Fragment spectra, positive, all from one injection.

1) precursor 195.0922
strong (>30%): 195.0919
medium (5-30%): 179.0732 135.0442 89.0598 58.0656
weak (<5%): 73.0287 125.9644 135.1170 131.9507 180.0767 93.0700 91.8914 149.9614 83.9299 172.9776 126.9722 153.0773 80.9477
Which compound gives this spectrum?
Best ion formula, uncertain: C13H11N2+. RT 4.1 min.

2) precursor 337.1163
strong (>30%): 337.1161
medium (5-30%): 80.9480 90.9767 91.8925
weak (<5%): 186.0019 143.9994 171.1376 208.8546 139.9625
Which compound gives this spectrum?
Best ion formula, uncertain: C17H18N2NaO4+. This ion alone may not settle the call. RT 4.2 min.

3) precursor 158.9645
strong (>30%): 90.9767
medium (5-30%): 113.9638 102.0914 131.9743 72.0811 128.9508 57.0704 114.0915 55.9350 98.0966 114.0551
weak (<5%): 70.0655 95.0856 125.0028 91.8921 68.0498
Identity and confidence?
Likely inorganic or metal-containing ion. Estimated probability 0.80. RT 4.2 min.

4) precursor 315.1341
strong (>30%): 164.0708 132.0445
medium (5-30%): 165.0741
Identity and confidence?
[M+H]+ of C17H18N2O4, probably COC(=O)Nc1ccc(Cc2ccc(NC(=O)OC)cc2)cc1. Class: Benzene and substituted derivatives. Estimated probability 0.74. RT 4.2 min.
Chance of each structure for C17H18N2O4 [M+H]+: COC(=O)Nc1ccc(Cc2ccc(NC(=O)OC)cc2)cc1, p=0.74; something else, p=0.26
Peaks: 164.0708 C9H10NO2+ from *Cc1ccc(NC(=O)OC)cc1; 132.0445 C8H6NO+

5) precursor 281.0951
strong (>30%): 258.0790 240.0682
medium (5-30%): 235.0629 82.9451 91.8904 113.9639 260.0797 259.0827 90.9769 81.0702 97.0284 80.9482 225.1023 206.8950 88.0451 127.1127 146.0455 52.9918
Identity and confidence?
Probably not a sample metabolite as such: iron adduct ion, FeC12H21N2O2+. Estimated probability 0.65. RT 4.2 min.

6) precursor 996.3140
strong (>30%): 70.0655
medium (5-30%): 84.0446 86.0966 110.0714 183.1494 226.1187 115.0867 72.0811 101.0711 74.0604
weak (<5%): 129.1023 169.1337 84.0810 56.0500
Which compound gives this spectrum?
Small ions: 115.0867 C5H11N2O+, 110.0714 C5H8N3+, 101.0711 C4H9N2O+, 86.0966 C5H12N+, 84.0446 C4H6NO+, 74.0604 C3H8NO+, 72.0811 C4H10N+, 70.0655 C4H8N+. Often a marker: 110.0714 (histidine immonium), 86.0966 (leucine or isoleucine immonium), 84.0446 (glutamate or glutamine fragment); isomers are possible. RT 4.2 min.

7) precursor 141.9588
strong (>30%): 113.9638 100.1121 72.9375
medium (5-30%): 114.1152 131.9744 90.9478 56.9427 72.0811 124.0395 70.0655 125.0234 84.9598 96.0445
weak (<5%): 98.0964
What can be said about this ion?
Likely inorganic or metal-containing ion. Estimated probability 0.80. RT 4.2 min.

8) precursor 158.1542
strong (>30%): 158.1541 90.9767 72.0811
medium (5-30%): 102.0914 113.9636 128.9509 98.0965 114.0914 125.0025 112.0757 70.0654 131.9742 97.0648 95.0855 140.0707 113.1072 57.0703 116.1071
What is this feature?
Ion C9H20NO+, likely [M+H]+ of C9H19NO; structure open. RT 4.2 min.

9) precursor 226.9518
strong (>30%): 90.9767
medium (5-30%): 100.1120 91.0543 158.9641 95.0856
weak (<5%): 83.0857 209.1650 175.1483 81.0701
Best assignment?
Probably not a sample metabolite as such: salt cluster ion, C3H3O6Na4+. Estimated probability 0.97. RT 4.3 min.

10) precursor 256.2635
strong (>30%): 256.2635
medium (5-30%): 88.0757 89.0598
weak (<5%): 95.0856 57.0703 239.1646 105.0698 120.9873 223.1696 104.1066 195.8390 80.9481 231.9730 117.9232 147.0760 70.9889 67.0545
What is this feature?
Composition C16H34NO+; not identified further. A better scan would help confirm this. RT 4.3 min.

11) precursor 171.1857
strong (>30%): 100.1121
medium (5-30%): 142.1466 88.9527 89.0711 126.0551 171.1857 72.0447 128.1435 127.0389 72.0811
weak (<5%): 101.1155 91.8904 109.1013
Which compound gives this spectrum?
Ion C10H23N2+, likely [M+H]+ of C10H22N2; structure open. Estimated probability 0.89. RT 4.3 min.
Peaks: 171.1857 C10H23N2+ precursor; 128.1435 C8H18N+ (C2H5N lost); 100.1121 C6H14N+ (C4H9N lost); 72.0811 C4H10N+ (C6H13N lost)

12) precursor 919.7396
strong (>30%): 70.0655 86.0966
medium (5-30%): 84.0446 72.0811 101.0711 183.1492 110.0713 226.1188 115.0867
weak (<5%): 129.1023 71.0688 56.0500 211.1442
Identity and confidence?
Small ions: 115.0867 C5H11N2O+, 110.0713 C5H8N3+, 101.0711 C4H9N2O+, 86.0966 C5H12N+, 84.0446 C4H6NO+, 72.0811 C4H10N+, 70.0655 C4H8N+. Often a marker: 86.0966 (leucine or isoleucine immonium), 84.0446 (glutamate or glutamine fragment), 70.0655 (proline immonium); isomers are possible. RT 4.3 min.

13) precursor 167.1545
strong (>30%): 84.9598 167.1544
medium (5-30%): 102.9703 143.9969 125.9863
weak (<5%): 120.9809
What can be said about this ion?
Best ion formula, uncertain: C10H19N2+. The call may need more than this one scan. Much of the strong signal is not assigned to this ion. RT 4.3 min.

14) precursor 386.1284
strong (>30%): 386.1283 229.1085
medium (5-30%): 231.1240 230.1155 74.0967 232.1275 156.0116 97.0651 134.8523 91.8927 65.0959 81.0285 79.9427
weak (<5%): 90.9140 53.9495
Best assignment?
Ion C18H20N5O3S+, likely [M+H]+ of C18H19N5O3S; structure open. Estimated probability 0.86. RT 4.4 min.
Chance of each structure for C18H19N5O3S [M+H]+: Nc1ccc(S(=O)(=O)Nc2nc3ccccc3nc2N2CCOCC2)cc1, p=0.26; something else, p=0.74
Peaks: 386.1283 C18H20N5O3S+ precursor; 231.1240 C12H15N4O+; 230.1155 C12H14N4O+•; 229.1085 C12H13N4O+; 156.0116 C6H6NO2S+; 97.0651 C6H9O+; 74.0967 C4H12N+

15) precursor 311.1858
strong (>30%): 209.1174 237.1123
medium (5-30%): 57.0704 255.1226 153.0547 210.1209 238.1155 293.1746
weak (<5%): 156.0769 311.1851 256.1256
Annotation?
Ion C17H27O5+, likely [M+H]+ of C17H26O5; structure open. Estimated probability 0.81. RT 4.4 min.
Peaks: 311.1851 C17H27O5+ precursor; 293.1746 C17H25O4+ (H2O lost); 255.1226 C13H19O5+ (C4H8 lost); 237.1123 C13H17O4+ (C4H10O lost); 209.1174 C12H17O3+; 153.0547 C8H9O3+; 57.0704 C4H9+

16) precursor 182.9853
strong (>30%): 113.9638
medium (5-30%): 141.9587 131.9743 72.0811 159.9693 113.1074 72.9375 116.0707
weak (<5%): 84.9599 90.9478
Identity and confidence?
Likely inorganic or metal-containing ion. Estimated probability 0.80. RT 4.4 min.

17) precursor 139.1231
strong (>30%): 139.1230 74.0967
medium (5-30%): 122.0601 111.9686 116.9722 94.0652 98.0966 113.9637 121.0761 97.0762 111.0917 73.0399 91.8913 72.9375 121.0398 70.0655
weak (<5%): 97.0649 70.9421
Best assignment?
Best ion formula, uncertain: C8H15N2+. RT 4.4 min.

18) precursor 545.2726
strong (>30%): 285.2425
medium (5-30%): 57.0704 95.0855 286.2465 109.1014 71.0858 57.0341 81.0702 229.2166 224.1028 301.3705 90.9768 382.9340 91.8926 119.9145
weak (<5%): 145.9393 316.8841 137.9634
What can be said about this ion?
A weak lead: LPI 14:0, C23H45O12P, [M+H]+. Estimated probability 0.66. RT 4.4 min.
Peaks: 285.2425 C17H33O3+; 229.2166 C14H29O2+; 109.1014 C8H13+; 95.0855 C7H11+; 81.0702 C6H9+; 71.0858 C5H11+; 57.0704 C4H9+; 57.0341 C3H5O+

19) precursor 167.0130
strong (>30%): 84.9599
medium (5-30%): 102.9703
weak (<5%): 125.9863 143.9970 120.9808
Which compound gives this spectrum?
Likely inorganic or metal-containing ion. Estimated probability 0.80. RT 4.4 min.

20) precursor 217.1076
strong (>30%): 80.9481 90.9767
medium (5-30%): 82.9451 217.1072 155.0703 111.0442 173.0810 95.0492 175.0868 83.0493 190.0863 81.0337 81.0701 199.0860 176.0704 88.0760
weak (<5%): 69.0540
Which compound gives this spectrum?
Best ion formula, uncertain: C10H17O5+. The call may need more than this one scan. Much of the strong signal is not assigned to this ion. RT 4.4 min.

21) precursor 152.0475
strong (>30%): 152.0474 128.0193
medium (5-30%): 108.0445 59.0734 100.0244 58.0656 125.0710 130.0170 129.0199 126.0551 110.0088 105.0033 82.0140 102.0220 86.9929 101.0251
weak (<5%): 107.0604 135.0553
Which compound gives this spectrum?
Small ions: 108.0445 C6H6NO+, 58.0656 C3H8N+. RT 4.4 min.

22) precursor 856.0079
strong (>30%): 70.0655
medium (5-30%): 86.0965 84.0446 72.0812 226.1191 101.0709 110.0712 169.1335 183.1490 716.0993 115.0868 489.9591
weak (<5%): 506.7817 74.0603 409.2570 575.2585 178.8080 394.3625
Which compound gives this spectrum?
Small ions: 169.1335 C9H17N2O+, 115.0868 C5H11N2O+, 110.0712 C5H8N3+, 101.0709 C4H9N2O+, 86.0965 C5H12N+, 84.0446 C4H6NO+, 72.0812 C4H10N+, 70.0655 C4H8N+. Often a marker: 86.0965 (leucine or isoleucine immonium), 84.0446 (glutamate or glutamine fragment), 70.0655 (proline immonium); isomers are possible. RT 4.5 min.

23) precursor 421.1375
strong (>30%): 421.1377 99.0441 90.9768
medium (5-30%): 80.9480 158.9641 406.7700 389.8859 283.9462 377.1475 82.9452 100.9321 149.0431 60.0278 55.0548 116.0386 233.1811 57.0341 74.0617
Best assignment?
Precursor loses CO2 to 377.1475. Small ions: 99.0441 C5H7O2+. RT 4.5 min.

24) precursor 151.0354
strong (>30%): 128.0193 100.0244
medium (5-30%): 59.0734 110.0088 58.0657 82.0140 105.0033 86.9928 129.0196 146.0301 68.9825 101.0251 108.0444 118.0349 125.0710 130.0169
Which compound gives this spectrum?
Probably not a sample metabolite as such: magnesium adduct ion, MgC5H7N2O2+. A better scan would help confirm this. Estimated probability 0.77. RT 4.5 min.

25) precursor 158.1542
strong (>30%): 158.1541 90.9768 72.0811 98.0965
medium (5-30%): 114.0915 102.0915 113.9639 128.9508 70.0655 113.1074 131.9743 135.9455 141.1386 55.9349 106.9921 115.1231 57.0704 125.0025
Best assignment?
Ion C9H20NO+, likely [M+H]+ of C9H19NO; structure open. RT 4.6 min.

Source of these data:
Organism: Homo sapiens
Mass spectrometer: Q Exactive
Material: human milk
Tags: Human milk, Breastmilk
